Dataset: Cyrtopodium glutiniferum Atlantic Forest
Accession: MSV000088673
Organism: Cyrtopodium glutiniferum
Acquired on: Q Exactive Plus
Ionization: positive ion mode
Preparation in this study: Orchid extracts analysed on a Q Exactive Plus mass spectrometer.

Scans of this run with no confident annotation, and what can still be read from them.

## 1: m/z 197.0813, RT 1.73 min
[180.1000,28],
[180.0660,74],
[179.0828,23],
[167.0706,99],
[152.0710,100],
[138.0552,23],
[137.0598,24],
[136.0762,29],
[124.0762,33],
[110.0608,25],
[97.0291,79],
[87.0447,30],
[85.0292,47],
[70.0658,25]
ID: Neutral losses: CH2O to 167.0706, C2H4O2 to 137.0598. Fragments with one fitting formula: 136.0762 C8H10NO+, 124.0762 C7H10NO+, 97.0291 C5H5O2+, 87.0447 C4H7O2+, 85.0292 C4H5O2+. No formula scored well. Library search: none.

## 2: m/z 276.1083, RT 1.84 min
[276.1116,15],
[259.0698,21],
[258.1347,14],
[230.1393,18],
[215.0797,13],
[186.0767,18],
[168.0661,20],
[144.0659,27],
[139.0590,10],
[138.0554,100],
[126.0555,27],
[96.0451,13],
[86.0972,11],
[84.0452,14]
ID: Tentatively N-Acetylmuramic Acid, CC(=O)NC1C(O)OC(CO)C(O)C1OC(C)C(=O)O or a related isomer (C11H19NO8, [M+H-H2O]+). Class: Organooxygen compounds.
Chance of each structure: N-Acetylmuramic Acid, CC(=O)NC1C(O)OC(CO)C(O)C1OC(C)C(=O)O as [M+H-H2O]+: 34%; CC(O)=NC1C2OCC(O2)C(O)C1OC(C)C(=O)O as [M+H]+: 17%; not listed: 49%
Peaks: m/z 276.1116 C11H18NO7+ precursor; m/z 215.0797 C9H13NO5+•; m/z 186.0767 C8H12NO4+ loss of C3H6O3; m/z 168.0661 C8H10NO3+; m/z 144.0659 C6H10NO3+; m/z 138.0554 C7H8NO2+; m/z 126.0555 C6H8NO2+; m/z 96.0451 C5H6NO+; m/z 86.0972 C5H12N+; m/z 84.0452 C4H6NO+

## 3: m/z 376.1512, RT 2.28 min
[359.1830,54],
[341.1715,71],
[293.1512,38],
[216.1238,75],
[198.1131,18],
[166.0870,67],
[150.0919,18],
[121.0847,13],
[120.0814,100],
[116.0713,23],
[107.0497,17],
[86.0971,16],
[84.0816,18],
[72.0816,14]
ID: Fragments with one fitting formula: 150.0919 C9H12NO+, 120.0814 C8H10N+, 116.0713 C5H10NO2+, 107.0497 C7H7O+, 86.0971 C5H12N+, 84.0816 C5H10N+, 72.0816 C4H10N+. No formula scored well. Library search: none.

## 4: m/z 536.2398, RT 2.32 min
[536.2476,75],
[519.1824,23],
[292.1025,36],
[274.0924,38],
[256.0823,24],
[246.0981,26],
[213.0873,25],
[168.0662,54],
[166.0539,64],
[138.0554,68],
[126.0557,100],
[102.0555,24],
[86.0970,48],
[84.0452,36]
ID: Fragments with one fitting formula: 168.0662 C8H10NO3+, 138.0554 C7H8NO2+, 126.0557 C6H8NO2+, 102.0555 C4H8NO2+, 86.0970 C5H12N+, 84.0452 C4H6NO+. No formula scored well. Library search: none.

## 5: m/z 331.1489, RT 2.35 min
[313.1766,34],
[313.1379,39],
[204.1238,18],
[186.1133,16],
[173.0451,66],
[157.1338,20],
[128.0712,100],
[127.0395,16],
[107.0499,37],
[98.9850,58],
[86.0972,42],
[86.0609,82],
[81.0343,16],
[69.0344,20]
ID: Fragments with one fitting formula: 128.0712 C6H10NO2+, 127.0395 C6H7O3+, 107.0499 C7H7O+, 86.0972 C5H12N+, 86.0609 C4H8NO+, 81.0343 C5H5O+. Tentative formulas, best first: C12H24N2NaO7+, score 0.21. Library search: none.

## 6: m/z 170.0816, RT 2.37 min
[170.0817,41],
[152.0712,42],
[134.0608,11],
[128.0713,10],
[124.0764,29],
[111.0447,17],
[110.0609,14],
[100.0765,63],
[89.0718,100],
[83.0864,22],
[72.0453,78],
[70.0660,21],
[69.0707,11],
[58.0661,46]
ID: The ion is C8H12NO3+.
Peaks: m/z 170.0817 C8H12NO3+ precursor; m/z 152.0712 C8H10NO2+ loss of H2O; m/z 134.0608 C8H8NO+ loss of 2 H2O; m/z 128.0713 C6H10NO2+ loss of C2H2O; m/z 124.0764 C7H10NO+ loss of CH2O2; m/z 111.0447 C6H7O2+ loss of C2H5NO; m/z 110.0609 C6H8NO+ loss of C2H4O2; m/z 100.0765 C5H10NO+ loss of C3H2O2; m/z 83.0864 C6H11+ loss of C2HNO3; m/z 72.0453 C3H6NO+ loss of C5H6O2; m/z 70.0660 C4H8N+; m/z 69.0707 C5H9+; m/z 58.0661 C3H8N+

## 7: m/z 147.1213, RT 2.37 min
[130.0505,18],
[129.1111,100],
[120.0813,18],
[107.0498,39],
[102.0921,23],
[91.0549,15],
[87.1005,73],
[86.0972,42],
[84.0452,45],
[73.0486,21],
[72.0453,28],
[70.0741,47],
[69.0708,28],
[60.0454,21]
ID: The ion is C7H16NO2+. What was isolated is the M+1 isotope of that ion.

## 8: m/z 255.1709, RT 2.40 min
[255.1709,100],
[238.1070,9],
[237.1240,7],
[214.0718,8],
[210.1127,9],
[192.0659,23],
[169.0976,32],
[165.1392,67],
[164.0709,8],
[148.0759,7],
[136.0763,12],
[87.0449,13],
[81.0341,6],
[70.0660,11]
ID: Ion formula probably C13H23N2O3+. Another ion of the same compound would help confirm this.
Peaks: m/z 255.1709 C13H23N2O3+ precursor; m/z 210.1127 C11H16NO3+ loss of C2H7N; m/z 169.0976 C8H13N2O2+ loss of C5H10O; m/z 165.1392 C10H17N2+ loss of C3H6O3; m/z 136.0763 C8H10NO+; m/z 87.0449 C4H7O2+; m/z 81.0341 C5H5O+; m/z 70.0660 C4H8N+

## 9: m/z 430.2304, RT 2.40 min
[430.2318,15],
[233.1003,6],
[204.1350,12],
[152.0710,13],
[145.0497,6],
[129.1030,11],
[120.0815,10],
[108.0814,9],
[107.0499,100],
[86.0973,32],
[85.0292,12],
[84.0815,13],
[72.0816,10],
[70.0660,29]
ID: Fragments with one fitting formula: 152.0710 C8H10NO2+, 129.1030 C6H13N2O+, 120.0815 C8H10N+, 108.0814 C7H10N+, 107.0499 C7H7O+, 86.0973 C5H12N+, 85.0292 C4H5O2+, 84.0815 C5H10N+, 72.0816 C4H10N+, 70.0660 C4H8N+. Tentative formulas, best first: C18H32N5O7+, score 0.30. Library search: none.

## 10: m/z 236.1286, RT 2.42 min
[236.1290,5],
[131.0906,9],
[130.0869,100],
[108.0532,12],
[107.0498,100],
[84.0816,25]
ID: Ion C13H18NO3+, likely [M+H]+ of C13H17NO3; structure open.
Peaks: m/z 236.1290 C13H18NO3+ precursor; m/z 130.0869 C6H12NO2+; m/z 107.0498 C7H7O+; m/z 84.0816 C5H10N+

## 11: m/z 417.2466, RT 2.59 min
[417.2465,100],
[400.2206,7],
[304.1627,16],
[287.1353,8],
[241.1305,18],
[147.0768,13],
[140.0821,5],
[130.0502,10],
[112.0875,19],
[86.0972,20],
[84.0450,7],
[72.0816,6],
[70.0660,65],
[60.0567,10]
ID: Tentatively Arg-Glu-Ile, CCC(C)C(NC(=O)C(CCC(=O)O)NC(=O)C(N)CCCN=C(N)N)C(=O)O or a related isomer (C17H32N6O6, [M+H]+). Class: Polypeptides.
Chance of each structure for C17H32N6O6 [M+H]+: Arg-Glu-Ile, CCC(C)C(NC(=O)C(CCC(=O)O)NC(=O)C(N)CCCN=C(N)N)C(=O)O: 18%; Arg-Glu-Leu, CC(C)CC(NC(=O)C(CCC(=O)O)NC(=O)C(N)CCCN=C(N)N)C(=O)O: 11%; not listed: 71%
Peaks: m/z 417.2465 C17H33N6O6+ precursor; m/z 400.2206 C17H30N5O6+ loss of NH3; m/z 304.1627 C11H22N5O5+; m/z 241.1305 C10H17N4O3+; m/z 147.0768 C5H11N2O3+; m/z 140.0821 C6H10N3O+; m/z 130.0502 C5H8NO3+; m/z 112.0875 C5H10N3+; m/z 86.0972 C5H12N+; m/z 84.0450 C4H6NO+; m/z 72.0816 C4H10N+; m/z 70.0660 C4H8N+

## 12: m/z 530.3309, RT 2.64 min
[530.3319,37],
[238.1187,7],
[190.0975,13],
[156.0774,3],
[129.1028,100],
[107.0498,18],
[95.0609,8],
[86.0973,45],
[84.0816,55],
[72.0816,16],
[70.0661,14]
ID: Fragments with one fitting formula: 129.1028 C6H13N2O+, 107.0498 C7H7O+, 95.0609 C5H7N2+, 86.0973 C5H12N+, 84.0816 C5H10N+, 72.0816 C4H10N+. No formula scored well. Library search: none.

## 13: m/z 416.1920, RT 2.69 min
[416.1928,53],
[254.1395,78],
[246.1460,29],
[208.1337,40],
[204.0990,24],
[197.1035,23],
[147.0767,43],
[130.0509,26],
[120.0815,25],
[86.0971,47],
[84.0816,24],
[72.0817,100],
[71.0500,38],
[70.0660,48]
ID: Ion formula probably C19H30NO9+.
Peaks: m/z 416.1928 C19H30NO9+ precursor; m/z 254.1395 C13H20NO4+; m/z 208.1337 C12H18NO2+; m/z 197.1035 C7H17O6+; m/z 130.0509 C5H8NO3+; m/z 120.0815 C8H10N+; m/z 86.0971 C5H12N+; m/z 84.0816 C5H10N+; m/z 72.0817 C4H10N+; m/z 71.0500 C4H7O+; m/z 70.0660 C4H8N+

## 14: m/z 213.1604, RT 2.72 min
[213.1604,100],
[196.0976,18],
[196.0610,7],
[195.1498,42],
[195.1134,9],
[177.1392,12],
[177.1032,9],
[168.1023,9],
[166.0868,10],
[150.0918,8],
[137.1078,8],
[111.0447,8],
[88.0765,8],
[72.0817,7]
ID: Ion formula probably C11H21N2O2+.
Peaks: m/z 213.1604 C11H21N2O2+ precursor; m/z 195.1498 C11H19N2O+ loss of H2O; m/z 177.1392 C11H17N2+ loss of 2 H2O; m/z 168.1023 C9H14NO2+ loss of C2H7N; m/z 150.0918 C9H12NO+ loss of C2H9NO; m/z 137.1078 C8H13N2+ loss of C3H8O2; m/z 111.0447 C6H7O2+; m/z 88.0765 C4H10NO+; m/z 72.0817 C4H10N+

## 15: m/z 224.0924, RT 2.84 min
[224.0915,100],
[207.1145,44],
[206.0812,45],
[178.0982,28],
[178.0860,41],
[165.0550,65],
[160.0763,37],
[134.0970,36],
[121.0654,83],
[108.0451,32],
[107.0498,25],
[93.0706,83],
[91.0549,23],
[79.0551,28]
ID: Neutral losses: CH2O2 + H2O to 160.0763. Fragments with one fitting formula: 160.0763 C10H10NO+, 134.0970 C9H12N+, 121.0654 C8H9O+, 108.0451 C6H6NO+, 107.0498 C7H7O+, 93.0706 C7H9+, 91.0549 C7H7+, 79.0551 C6H7+. No formula scored well. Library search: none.

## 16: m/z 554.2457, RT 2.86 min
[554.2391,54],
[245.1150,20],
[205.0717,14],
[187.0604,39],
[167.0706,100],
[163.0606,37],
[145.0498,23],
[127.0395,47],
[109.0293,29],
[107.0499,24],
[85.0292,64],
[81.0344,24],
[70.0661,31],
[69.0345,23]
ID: Fragments with one fitting formula: 127.0395 C6H7O3+, 109.0293 C6H5O2+, 107.0499 C7H7O+, 85.0292 C4H5O2+, 81.0344 C5H5O+. No formula scored well. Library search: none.

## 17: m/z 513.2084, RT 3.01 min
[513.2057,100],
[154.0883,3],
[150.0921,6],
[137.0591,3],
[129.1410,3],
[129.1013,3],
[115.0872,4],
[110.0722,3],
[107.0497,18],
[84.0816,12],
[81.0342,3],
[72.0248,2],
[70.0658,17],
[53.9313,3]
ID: Fragments with one fitting formula: 150.0921 C9H12NO+, 115.0872 C5H11N2O+, 110.0722 C5H8N3+, 107.0497 C7H7O+, 84.0816 C5H10N+, 81.0342 C5H5O+, 70.0658 C4H8N+. No formula scored well. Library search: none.

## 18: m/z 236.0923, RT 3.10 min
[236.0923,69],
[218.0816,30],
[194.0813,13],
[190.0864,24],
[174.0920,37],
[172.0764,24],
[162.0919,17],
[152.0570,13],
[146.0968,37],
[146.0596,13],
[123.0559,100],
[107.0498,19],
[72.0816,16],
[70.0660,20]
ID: Ion C12H14NO4+, likely [M+H]+ of C12H13NO4; structure open.
Peaks: m/z 236.0923 C12H14NO4+ precursor; m/z 218.0816 C12H12NO3+ loss of H2O; m/z 194.0813 C10H12NO3+ loss of C2H2O; m/z 190.0864 C11H12NO2+ loss of CH2O2; m/z 174.0920 C11H12NO+ loss of CH2O3; m/z 172.0764 C11H10NO+ loss of CH2O2 + H2O; m/z 162.0919 C10H12NO+ loss of C2H2O3; m/z 146.0968 C10H12N+ loss of C2H2O4; m/z 107.0498 C7H7O+; m/z 72.0816 C4H10N+; m/z 70.0660 C4H8N+

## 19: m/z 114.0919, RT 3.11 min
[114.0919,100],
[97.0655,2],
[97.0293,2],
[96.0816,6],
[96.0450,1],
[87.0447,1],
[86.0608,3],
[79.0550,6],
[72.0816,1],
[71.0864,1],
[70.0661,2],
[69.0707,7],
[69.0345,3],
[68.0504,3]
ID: Ion C6H12NO+, likely [M+H]+ of C6H11NO; structure open.
Chance of each structure for C6H11NO [M+H]+: Caprolactam, OC1=NCCCCC1: 13%; 3-iminohexan-2-one, CCCC(=N)C(C)=O: 11%; 1-imino-4-methylpentan-2-one, CC(C)CC(=O)C=N: 3%; not listed: 73%
Peaks: m/z 114.0919 C6H12NO+ precursor; m/z 97.0655 C6H9O+ loss of NH3; m/z 96.0816 C6H10N+ loss of H2O; m/z 86.0608 C4H8NO+ loss of C2H4; m/z 79.0550 C6H7+ loss of H2O + NH3; m/z 72.0816 C4H10N+ loss of C2H2O; m/z 71.0864 C5H11+ loss of HNCO; m/z 70.0661 C4H8N+ loss of C2H4O; m/z 69.0707 C5H9+ loss of CH3NO; m/z 69.0345 C4H5O+ loss of C2H7N; m/z 68.0504 C4H6N+ loss of C2H6O

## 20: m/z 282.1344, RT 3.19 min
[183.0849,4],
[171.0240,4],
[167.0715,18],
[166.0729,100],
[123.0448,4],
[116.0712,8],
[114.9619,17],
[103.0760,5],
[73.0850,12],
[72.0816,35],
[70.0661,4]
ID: Fragments with one fitting formula: 167.0715 C9H11O3+, 166.0729 C6H8N5O+, 116.0712 C5H10NO2+, 72.0816 C4H10N+. No formula scored well. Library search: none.

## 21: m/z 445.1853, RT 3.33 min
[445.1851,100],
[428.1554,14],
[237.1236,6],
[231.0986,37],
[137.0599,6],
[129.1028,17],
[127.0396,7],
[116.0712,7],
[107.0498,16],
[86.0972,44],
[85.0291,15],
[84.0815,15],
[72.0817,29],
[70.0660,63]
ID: Fragments with one fitting formula: 129.1028 C6H13N2O+, 127.0396 C6H7O3+, 116.0712 C5H10NO2+, 107.0498 C7H7O+, 86.0972 C5H12N+, 85.0291 C4H5O2+, 84.0815 C5H10N+, 72.0817 C4H10N+. No formula scored well. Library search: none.

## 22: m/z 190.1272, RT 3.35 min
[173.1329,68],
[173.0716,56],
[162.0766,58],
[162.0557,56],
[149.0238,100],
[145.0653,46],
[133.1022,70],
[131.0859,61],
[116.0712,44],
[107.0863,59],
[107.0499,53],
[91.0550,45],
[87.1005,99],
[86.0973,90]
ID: The ion is C8H17N2O3+. What was isolated is the M+1 isotope of that ion.

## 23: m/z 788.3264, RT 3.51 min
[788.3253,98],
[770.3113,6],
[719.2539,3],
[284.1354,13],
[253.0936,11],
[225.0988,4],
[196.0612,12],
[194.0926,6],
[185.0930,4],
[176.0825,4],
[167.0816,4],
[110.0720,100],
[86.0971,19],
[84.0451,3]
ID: Fragments with one fitting formula: 110.0720 C5H8N3+, 86.0971 C5H12N+. No formula scored well. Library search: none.

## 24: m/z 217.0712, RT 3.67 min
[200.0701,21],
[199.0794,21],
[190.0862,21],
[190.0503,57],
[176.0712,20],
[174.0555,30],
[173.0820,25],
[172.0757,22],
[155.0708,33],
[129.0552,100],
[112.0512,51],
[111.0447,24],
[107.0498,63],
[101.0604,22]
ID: Neutral losses: CO2 to 173.0820. Fragments with one fitting formula: 173.0820 C8H13O4+, 155.0708 C8H11O3+, 129.0552 C6H9O3+, 112.0512 C4H6N3O+, 111.0447 C6H7O2+, 107.0498 C7H7O+, 101.0604 C5H9O2+. No formula scored well. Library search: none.

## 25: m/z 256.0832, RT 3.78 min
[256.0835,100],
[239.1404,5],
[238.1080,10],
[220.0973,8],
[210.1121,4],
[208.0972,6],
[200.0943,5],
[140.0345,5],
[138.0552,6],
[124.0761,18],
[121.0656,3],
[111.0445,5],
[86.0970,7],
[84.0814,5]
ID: Fragments with one fitting formula: 124.0761 C7H10NO+, 121.0656 C8H9O+, 111.0445 C6H7O2+, 86.0970 C5H12N+, 84.0814 C5H10N+. No formula scored well. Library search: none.

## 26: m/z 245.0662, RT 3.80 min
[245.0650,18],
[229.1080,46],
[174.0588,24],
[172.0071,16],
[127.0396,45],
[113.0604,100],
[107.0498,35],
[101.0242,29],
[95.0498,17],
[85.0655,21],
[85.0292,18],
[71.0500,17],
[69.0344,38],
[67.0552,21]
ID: Neutral losses: C6H8O6 to 69.0344. Fragments with one fitting formula: 127.0396 C6H7O3+, 113.0604 C6H9O2+, 107.0498 C7H7O+, 101.0242 C4H5O3+, 95.0498 C6H7O+, 85.0655 C5H9O+, 85.0292 C4H5O2+, 71.0500 C4H7O+. No formula scored well. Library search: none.

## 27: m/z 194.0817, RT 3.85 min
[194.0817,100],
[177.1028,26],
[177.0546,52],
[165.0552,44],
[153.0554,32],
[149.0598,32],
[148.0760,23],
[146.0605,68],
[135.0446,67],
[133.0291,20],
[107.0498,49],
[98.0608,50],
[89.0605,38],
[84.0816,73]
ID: The ion is C10H12NO3+.
Peaks: m/z 194.0817 C10H12NO3+ precursor; m/z 165.0552 C9H9O3+ loss of CH3N; m/z 153.0554 C8H9O3+ loss of C2H3N; m/z 149.0598 C9H9O2+ loss of CH3NO; m/z 148.0760 C9H10NO+ loss of CH2O2; m/z 146.0605 C9H8NO+ loss of CH4O2; m/z 135.0446 C8H7O2+ loss of C2H5NO; m/z 133.0291 C8H5O2+ loss of C2H7NO; m/z 107.0498 C7H7O+ loss of C3H5NO2; m/z 98.0608 C5H8NO+ loss of C5H4O2; m/z 89.0605 C4H9O2+

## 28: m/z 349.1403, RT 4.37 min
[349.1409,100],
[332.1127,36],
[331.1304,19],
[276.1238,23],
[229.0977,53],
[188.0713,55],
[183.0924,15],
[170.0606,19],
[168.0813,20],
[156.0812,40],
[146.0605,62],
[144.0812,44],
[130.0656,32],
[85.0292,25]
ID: Ion C17H21N2O6+, likely [M+H]+ of C17H20N2O6; structure open.
Peaks: m/z 349.1409 C17H21N2O6+ precursor; m/z 331.1304 C17H19N2O5+ loss of H2O; m/z 276.1238 C15H18NO4+ loss of C2H3NO2; m/z 229.0977 C13H13N2O2+; m/z 188.0713 C11H10NO2+; m/z 183.0924 C12H11N2+; m/z 170.0606 C11H8NO+; m/z 168.0813 C12H10N+; m/z 156.0812 C11H10N+; m/z 146.0605 C9H8NO+; m/z 144.0812 C10H10N+; m/z 130.0656 C9H8N+; m/z 85.0292 C4H5O2+

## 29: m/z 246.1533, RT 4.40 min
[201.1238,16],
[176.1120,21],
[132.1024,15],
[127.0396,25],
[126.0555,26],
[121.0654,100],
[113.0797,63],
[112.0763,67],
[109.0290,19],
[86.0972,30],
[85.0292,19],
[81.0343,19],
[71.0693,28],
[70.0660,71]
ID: Tentative formulas, best first: C12H24NO2S+, score 0.58. The first would be C12H23NO2S as [M+H]+. If C12H24NO2S+: fragment formulas: 176.1120 C8H18NOS+, 132.1024 C6H14NO2+, 126.0555 C6H8NO2+, 121.0654 C8H9O+, 112.0763 C6H10NO+, 109.0290 C6H5O2+, 86.0972 C5H12N+, 85.0292 C4H5O2+, 81.0343 C5H5O+, 70.0660 C4H8N+. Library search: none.
